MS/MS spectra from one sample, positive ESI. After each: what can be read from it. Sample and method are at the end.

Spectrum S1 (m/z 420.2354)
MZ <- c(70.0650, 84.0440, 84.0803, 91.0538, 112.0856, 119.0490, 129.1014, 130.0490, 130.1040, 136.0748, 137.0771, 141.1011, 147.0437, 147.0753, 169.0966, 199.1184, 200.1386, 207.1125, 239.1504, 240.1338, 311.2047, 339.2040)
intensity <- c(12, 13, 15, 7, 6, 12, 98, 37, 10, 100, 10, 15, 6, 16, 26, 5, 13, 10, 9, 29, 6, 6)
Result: Fragments with one fitting formula: 169.0966 C8H13N2O2+, 147.0753 C5H11N2O3+, 130.0490 C5H8NO3+, 91.0538 C7H7+, 84.0803 C5H10N+, 84.0440 C4H6NO+, 70.0650 C4H8N+. Observed at 2.4 min.

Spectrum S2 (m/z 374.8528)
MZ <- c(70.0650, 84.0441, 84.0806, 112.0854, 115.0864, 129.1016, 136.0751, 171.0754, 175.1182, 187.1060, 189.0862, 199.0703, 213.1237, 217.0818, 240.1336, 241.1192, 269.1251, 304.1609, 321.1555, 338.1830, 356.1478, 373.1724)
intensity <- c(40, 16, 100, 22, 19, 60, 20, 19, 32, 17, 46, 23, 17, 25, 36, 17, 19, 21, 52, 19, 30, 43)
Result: Fragments with one fitting formula: 171.0754 C7H11N2O3+, 136.0751 C8H10NO+, 115.0864 C5H11N2O+, 84.0806 C5H10N+, 84.0441 C4H6NO+, 70.0650 C4H8N+. Commonly read as 136.0751 (tyrosine immonium), 84.0806 (lysine or pipecolate immonium), 84.0441 (glutamate or glutamine fragment), though other structures fit. Observed at 2.4 min.

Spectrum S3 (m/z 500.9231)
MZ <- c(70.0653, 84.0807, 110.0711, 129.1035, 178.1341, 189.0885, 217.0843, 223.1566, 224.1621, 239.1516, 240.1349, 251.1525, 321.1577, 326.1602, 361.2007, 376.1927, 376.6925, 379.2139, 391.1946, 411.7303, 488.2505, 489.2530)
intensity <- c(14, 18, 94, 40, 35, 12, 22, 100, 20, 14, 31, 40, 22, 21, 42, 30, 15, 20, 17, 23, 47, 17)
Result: Fragments with one fitting formula: 84.0807 C5H10N+, 70.0653 C4H8N+. Commonly read as 84.0807 (lysine or pipecolate immonium), though other structures fit. Observed at 2.6 min.

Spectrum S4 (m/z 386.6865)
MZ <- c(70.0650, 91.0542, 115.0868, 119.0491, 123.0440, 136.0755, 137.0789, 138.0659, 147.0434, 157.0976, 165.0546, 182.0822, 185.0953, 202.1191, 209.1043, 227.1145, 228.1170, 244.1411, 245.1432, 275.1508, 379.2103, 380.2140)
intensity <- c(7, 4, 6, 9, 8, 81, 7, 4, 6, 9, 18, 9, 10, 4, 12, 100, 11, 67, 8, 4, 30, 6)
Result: Fragments with one fitting formula: 136.0755 C8H10NO+, 123.0440 C7H7O2+, 115.0868 C5H11N2O+, 70.0650 C4H8N+. Commonly read as 136.0755 (tyrosine immonium), though other structures fit. Observed at 2.5 min.

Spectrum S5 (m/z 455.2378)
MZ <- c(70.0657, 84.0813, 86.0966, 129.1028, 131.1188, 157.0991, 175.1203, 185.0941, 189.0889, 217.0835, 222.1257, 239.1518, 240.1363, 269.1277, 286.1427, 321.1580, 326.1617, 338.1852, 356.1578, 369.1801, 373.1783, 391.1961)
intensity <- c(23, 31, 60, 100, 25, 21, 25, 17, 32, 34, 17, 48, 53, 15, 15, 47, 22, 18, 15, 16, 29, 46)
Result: Fragments with one fitting formula: 86.0966 C5H12N+. Commonly read as 86.0966 (leucine or isoleucine immonium), though other structures fit. Observed at 2.6 min.

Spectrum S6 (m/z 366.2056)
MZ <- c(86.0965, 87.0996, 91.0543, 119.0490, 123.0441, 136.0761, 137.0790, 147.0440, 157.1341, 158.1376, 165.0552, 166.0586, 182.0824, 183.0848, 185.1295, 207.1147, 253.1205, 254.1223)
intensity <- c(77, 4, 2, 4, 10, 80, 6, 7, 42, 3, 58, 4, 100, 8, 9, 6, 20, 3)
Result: Fragments with one fitting formula: 123.0441 C7H7O2+, 86.0965 C5H12N+. Commonly read as 86.0965 (leucine or isoleucine immonium), though other structures fit. Observed at 2.6 min.

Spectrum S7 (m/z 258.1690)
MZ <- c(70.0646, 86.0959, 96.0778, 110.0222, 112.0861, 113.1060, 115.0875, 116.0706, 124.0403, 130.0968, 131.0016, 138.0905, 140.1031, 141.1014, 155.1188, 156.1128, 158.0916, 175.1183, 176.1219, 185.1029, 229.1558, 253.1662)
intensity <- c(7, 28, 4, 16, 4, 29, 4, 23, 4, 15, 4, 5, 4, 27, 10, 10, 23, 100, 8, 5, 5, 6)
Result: Fragments with one fitting formula: 116.0706 C5H10NO2+, 86.0959 C5H12N+, 70.0646 C4H8N+. Commonly read as 86.0959 (leucine or isoleucine immonium), though other structures fit. Observed at 2.1 min.

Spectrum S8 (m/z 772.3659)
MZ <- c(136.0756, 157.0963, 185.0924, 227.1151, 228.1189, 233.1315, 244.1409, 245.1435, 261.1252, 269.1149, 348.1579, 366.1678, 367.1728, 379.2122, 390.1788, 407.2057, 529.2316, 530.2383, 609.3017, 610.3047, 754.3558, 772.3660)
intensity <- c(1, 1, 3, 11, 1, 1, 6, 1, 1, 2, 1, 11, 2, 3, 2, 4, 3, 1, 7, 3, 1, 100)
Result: Fragments with one fitting formula: 157.0963 C7H13N2O2+, 136.0756 C8H10NO+. Observed at 2.5 min.

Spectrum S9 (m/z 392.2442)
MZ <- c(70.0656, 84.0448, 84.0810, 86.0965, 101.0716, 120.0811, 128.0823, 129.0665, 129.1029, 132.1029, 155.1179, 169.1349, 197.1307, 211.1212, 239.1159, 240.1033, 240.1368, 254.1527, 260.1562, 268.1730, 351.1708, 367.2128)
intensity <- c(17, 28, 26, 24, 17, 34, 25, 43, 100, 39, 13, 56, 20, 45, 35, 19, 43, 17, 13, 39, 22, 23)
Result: Fragments with one fitting formula: 155.1179 C8H15N2O+, 86.0965 C5H12N+, 84.0810 C5H10N+. Commonly read as 86.0965 (leucine or isoleucine immonium), 84.0810 (lysine or pipecolate immonium), though other structures fit. Observed at 2.6 min.

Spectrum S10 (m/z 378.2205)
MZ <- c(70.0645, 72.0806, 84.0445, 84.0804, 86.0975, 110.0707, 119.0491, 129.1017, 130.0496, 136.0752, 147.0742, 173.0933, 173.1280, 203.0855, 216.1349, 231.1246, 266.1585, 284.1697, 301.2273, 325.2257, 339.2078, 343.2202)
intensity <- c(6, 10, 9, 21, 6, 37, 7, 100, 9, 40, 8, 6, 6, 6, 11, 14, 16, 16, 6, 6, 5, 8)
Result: Ranked ion formulas (unconfirmed): C20H32N3O2S+ 0.11. Fragments with one fitting formula: 173.1280 C8H17N2O2+, 136.0752 C8H10NO+, 130.0496 C5H8NO3+, 110.0707 C5H8N3+, 84.0804 C5H10N+, 84.0445 C4H6NO+, 72.0806 C4H10N+, 70.0645 C4H8N+. Commonly read as 136.0752 (tyrosine immonium), 110.0707 (histidine immonium), 84.0804 (lysine or pipecolate immonium), though other structures fit. Observed at 2.4 min.

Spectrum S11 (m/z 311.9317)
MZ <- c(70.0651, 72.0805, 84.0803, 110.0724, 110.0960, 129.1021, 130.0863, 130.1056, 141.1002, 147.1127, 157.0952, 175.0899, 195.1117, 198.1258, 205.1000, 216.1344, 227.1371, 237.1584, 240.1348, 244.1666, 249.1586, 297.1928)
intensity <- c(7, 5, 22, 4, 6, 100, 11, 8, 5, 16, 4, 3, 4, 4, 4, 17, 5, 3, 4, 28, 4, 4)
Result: Fragments with one fitting formula: 110.0960 C7H12N+, 84.0803 C5H10N+, 72.0805 C4H10N+, 70.0651 C4H8N+. Commonly read as 84.0803 (lysine or pipecolate immonium), though other structures fit. Observed at 2.1 min.

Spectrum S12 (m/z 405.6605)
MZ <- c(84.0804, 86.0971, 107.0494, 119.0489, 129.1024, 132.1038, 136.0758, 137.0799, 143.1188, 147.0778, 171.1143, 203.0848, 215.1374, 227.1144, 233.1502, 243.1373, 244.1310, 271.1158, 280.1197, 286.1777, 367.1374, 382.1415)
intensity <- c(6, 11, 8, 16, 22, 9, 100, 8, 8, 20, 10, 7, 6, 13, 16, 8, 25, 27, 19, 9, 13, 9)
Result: Fragments with one fitting formula: 136.0758 C8H10NO+, 84.0804 C5H10N+. Commonly read as 136.0758 (tyrosine immonium), though other structures fit. Observed at 2.5 min.

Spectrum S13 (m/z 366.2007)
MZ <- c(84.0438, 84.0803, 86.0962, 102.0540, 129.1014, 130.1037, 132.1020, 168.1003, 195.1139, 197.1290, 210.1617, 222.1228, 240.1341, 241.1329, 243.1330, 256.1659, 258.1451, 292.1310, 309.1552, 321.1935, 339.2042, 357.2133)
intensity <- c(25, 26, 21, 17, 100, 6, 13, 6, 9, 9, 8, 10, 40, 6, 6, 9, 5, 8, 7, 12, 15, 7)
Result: Fragments with one fitting formula: 132.1020 C6H14NO2+, 102.0540 C4H8NO2+, 86.0962 C5H12N+, 84.0803 C5H10N+, 84.0438 C4H6NO+. Commonly read as 86.0962 (leucine or isoleucine immonium), 84.0803 (lysine or pipecolate immonium), 84.0438 (glutamate or glutamine fragment), though other structures fit. Observed at 2.3 min.

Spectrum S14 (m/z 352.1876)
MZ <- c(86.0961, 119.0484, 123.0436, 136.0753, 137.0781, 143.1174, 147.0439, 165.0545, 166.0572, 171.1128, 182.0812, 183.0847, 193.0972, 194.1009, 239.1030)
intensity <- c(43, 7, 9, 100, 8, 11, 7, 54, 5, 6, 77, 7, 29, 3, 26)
assignment <- c("C5H12N+", "C8H7O+", "C7H7O2+", "C8H10NO+", NA, "C7H15N2O+", "C9H7O2+", "C9H9O3+", NA, "C8H15N2O2+", "C9H12NO3+", NA, "C10H13N2O2+", NA, NA)
Result: Tentatively Leu-Gly-Tyr, CC(C)CC(N)C(=O)NCC(=O)NC(Cc1ccc(O)cc1)C(=O)O or a related isomer (C17H25N3O5, [M+H]+). Likely class: Polypeptides. Observed at 2.5 min.
Possible structures for C17H25N3O5 [M+H]+ (probability): 51% Leu-Gly-Tyr, CC(C)CC(N)C(=O)NCC(=O)NC(Cc1ccc(O)cc1)C(=O)O; 7% Ile-Gly-Tyr, CCC(C)C(N)C(=O)NCC(=O)NC(Cc1ccc(O)cc1)C(=O)O; 4% Gly-Leu-Tyr, CC(C)CC(NC(=O)CN)C(=O)NC(Cc1ccc(O)cc1)C(=O)O; 38% other

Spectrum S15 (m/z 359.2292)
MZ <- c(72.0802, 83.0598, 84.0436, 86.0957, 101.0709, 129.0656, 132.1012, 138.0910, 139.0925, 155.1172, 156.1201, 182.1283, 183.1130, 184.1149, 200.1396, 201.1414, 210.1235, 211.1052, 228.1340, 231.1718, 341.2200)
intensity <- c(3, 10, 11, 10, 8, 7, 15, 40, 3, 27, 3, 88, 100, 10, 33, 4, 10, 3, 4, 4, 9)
assignment <- c(NA, "C4H7N2+", "C4H6NO+", "C5H12N+", "C4H9N2O+", "C5H9N2O2+", "C6H14NO2+", "C8H12NO+", NA, "C8H15N2O+", NA, "C9H16N3O+", "C9H15N2O2+", NA, NA, NA, "C10H16N3O2+", NA, "C10H18N3O3+", NA, NA)
Result: Tentatively Gln-Val-Leu, CC(C)CC(NC(=O)C(NC(=O)C(N)CCC(N)=O)C(C)C)C(=O)O or a related isomer (C16H30N4O5, [M+H]+). Likely class: Carboxylic acids and derivatives. Observed at 2.3 min.
Possible structures for C16H30N4O5 [M+H]+ (probability): 37% Gln-Val-Leu, CC(C)CC(NC(=O)C(NC(=O)C(N)CCC(N)=O)C(C)C)C(=O)O; 11% Gln-Val-Ile, CCC(C)C(NC(=O)C(NC(=O)C(N)CCC(N)=O)C(C)C)C(=O)O; 52% other

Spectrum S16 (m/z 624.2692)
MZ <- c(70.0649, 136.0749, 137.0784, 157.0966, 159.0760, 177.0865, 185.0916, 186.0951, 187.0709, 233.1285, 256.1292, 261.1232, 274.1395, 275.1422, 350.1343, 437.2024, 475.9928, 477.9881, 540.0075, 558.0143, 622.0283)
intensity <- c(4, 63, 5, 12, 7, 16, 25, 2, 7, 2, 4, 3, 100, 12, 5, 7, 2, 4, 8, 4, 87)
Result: Fragments with one fitting formula: 159.0760 C6H11N2O3+, 157.0966 C7H13N2O2+, 136.0749 C8H10NO+. Commonly read as 136.0749 (tyrosine immonium), though other structures fit. Observed at 2.3 min.

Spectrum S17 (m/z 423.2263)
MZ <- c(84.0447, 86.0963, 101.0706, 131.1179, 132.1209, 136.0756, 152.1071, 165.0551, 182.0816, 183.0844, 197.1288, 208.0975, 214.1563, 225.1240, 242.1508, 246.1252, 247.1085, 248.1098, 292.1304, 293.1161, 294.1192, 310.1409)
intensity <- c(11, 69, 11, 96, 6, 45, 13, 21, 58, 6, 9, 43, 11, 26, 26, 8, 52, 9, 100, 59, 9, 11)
assignment <- c("C4H6NO+", "C5H12N+", "C4H9N2O+", "C6H15N2O+", NA, "C8H10NO+", "C9H14NO+", NA, NA, NA, NA, NA, NA, "C14H15N3+•", NA, NA, NA, NA, NA, NA, NA, NA)
Result: Tentatively Leu-Gln-Tyr, CC(C)CC(N)C(=O)NC(CCC(N)=O)C(=O)NC(Cc1ccc(O)cc1)C(=O)O or a related isomer (C20H30N4O6, [M+H]+). Observed at 2.5 min.
Possible structures for C20H30N4O6 [M+H]+ (probability): 41% Leu-Gln-Tyr, CC(C)CC(N)C(=O)NC(CCC(N)=O)C(=O)NC(Cc1ccc(O)cc1)C(=O)O; 16% Ile-Gln-Tyr, CCC(C)C(N)C(=O)NC(CCC(N)=O)C(=O)NC(Cc1ccc(O)cc1)C(=O)O; 43% other

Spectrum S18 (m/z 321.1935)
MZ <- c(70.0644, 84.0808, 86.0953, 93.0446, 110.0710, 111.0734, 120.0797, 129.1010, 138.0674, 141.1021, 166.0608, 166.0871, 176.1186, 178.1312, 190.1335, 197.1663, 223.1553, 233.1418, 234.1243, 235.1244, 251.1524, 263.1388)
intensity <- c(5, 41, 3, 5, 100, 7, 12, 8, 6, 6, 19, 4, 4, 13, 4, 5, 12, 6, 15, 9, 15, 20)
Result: Fragments with one fitting formula: 141.1021 C7H13N2O+, 84.0808 C5H10N+, 70.0644 C4H8N+. Commonly read as 84.0808 (lysine or pipecolate immonium), though other structures fit. Observed at 2.5 min.

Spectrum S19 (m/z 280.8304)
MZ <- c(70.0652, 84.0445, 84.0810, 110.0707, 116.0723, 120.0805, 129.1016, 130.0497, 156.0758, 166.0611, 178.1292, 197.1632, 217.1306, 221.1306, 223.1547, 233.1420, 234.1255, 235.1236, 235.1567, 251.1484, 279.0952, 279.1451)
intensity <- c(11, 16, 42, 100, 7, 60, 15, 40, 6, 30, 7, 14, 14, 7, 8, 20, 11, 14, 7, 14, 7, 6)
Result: Fragments with one fitting formula: 70.0652 C4H8N+. Observed at 2.5 min.

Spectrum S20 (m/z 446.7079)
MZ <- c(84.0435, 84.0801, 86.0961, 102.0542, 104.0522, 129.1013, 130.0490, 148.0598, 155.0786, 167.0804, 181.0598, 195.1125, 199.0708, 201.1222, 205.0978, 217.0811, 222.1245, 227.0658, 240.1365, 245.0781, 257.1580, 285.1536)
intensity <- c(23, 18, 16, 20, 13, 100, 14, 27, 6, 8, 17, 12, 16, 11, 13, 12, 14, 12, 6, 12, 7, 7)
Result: Fragments with one fitting formula: 130.0490 C5H8NO3+, 102.0542 C4H8NO2+, 86.0961 C5H12N+, 84.0801 C5H10N+, 84.0435 C4H6NO+. Commonly read as 86.0961 (leucine or isoleucine immonium), 84.0801 (lysine or pipecolate immonium), 84.0435 (glutamate or glutamine fragment), though other structures fit. Observed at 2.4 min.

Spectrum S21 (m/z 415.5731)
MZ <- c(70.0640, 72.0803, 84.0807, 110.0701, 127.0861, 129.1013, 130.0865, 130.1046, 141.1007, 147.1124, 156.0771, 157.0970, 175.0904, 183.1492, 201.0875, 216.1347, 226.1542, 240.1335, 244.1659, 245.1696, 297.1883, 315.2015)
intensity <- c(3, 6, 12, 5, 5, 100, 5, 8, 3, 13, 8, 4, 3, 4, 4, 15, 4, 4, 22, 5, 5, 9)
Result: Fragments with one fitting formula: 147.1124 C6H15N2O2+, 110.0701 C5H8N3+, 84.0807 C5H10N+, 72.0803 C4H10N+. Observed at 2.1 min.

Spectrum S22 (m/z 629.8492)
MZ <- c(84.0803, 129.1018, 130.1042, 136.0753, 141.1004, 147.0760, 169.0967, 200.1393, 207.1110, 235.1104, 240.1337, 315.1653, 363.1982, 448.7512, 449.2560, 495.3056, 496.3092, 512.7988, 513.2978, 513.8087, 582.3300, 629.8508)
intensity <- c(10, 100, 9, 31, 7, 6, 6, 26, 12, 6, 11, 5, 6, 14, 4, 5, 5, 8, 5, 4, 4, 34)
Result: Fragments with one fitting formula: 169.0967 C8H13N2O2+, 147.0760 C5H11N2O3+, 136.0753 C8H10NO+, 84.0803 C5H10N+. Commonly read as 136.0753 (tyrosine immonium), though other structures fit. Observed at 2.4 min.

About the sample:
Organism: Mus musculus
Mass spectrometer: impact
Method: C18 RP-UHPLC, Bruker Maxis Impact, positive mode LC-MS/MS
